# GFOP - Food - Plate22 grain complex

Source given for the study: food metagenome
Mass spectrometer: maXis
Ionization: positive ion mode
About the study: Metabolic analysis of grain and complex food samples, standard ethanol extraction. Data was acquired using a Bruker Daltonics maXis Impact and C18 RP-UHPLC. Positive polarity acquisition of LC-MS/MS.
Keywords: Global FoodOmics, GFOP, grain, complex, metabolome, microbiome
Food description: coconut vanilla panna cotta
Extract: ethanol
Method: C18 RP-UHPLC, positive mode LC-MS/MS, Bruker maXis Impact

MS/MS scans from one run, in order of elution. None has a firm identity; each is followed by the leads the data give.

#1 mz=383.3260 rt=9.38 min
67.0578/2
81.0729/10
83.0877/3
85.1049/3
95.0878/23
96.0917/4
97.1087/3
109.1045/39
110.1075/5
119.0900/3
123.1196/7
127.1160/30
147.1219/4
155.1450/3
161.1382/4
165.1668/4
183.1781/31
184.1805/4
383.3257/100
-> Tentative composition C22H43N2O3+. Some main peaks are unassigned, so the spectrum may be mixed.

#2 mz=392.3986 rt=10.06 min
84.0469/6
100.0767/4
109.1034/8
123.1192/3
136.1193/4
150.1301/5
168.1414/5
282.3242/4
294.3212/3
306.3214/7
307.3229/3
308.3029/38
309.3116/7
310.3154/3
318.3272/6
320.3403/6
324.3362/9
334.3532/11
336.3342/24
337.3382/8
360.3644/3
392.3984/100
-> Mass differences fit C5H8 to 324.3362. By mass alone: 100.0767 C5H10NO+. Formula: undetermined. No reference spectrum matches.

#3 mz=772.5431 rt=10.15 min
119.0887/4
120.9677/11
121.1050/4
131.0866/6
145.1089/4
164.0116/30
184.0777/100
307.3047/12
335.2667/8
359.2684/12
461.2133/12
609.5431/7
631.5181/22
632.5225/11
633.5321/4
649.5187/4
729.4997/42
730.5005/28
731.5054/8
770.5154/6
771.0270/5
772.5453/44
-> Mass differences fit C3H6 to 730.5005. By mass alone: 131.0866 C10H11+. Formula: undetermined. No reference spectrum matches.

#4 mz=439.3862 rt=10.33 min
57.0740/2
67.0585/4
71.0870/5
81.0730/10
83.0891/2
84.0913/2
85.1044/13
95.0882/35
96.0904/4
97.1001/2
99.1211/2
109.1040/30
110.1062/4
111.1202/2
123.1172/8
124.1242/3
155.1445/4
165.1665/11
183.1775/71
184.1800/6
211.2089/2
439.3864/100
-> By mass alone: 155.1445 C10H19O+, 123.1172 C9H15+. Formula: undetermined. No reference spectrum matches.

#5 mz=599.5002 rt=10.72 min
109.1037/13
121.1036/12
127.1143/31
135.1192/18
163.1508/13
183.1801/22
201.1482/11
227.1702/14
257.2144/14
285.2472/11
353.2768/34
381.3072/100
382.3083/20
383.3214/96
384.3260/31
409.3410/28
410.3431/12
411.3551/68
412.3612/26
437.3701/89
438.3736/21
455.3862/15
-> Formula: undetermined. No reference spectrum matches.

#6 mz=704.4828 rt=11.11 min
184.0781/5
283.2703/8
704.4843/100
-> Tentative composition C37H71NO9P+. A better scan would help confirm this.

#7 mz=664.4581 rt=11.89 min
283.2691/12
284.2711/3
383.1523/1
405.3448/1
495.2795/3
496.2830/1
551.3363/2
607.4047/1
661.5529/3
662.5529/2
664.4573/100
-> Tentative composition C42H64O4P+. What was isolated is the M+1 isotope of that ion.

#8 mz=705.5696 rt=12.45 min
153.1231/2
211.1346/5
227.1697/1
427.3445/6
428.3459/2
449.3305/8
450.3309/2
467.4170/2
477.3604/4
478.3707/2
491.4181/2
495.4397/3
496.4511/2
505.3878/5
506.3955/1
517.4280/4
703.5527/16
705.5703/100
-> Tentative composition C41H78NaO7+.

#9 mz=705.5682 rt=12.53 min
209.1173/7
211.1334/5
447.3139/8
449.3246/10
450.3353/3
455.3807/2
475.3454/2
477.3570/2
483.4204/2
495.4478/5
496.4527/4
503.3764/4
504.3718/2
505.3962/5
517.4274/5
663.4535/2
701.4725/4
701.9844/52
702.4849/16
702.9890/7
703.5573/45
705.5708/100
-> Tentative composition C41H78NaO7+. A better scan would help confirm this.

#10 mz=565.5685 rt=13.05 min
281.2949/15 C18H37N2+
282.2802/90 C18H36NO+
283.2830/22
299.3070/20 C18H39N2O+
300.3064/6
309.3258/16 C20H41N2+
310.3120/100 C20H40NO+
311.3150/21
327.3382/20 C20H43N2O+
328.3442/7
565.5693/12 C36H73N2O2+ precursor
-> [M+H]+ of C36H72N2O2; probably N-[2-(hexadecanoylamino)ethyl]octadecanamide, CCCCCCCCCCCCCCCCCC(=O)NCCNC(=O)CCCCCCCCCCCCCCC or a near isomer. Class: Fatty Acyls.
Ranked candidates for C36H72N2O2 [M+H]+: 73% N-[2-(hexadecanoylamino)ethyl]octadecanamide, CCCCCCCCCCCCCCCCCC(=O)NCCNC(=O)CCCCCCCCCCCCCCC; 27% other

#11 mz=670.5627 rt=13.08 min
95.0849/5 C7H11+
109.1038/8
127.1130/12 C8H15O+
155.1450/8
183.1748/17 C12H23O+
184.1790/6
211.2077/8
383.3159/48 C23H43O4+
384.3257/8
411.2995/7
411.3488/100 C25H47O4+
412.3483/27
413.3588/5
439.3783/42 C27H51O4+
440.3822/14
467.4063/38
468.4171/20
667.4149/5
-> Ion C39H76NO7+, likely [M+NH4]+ of C39H72O7; structure open.
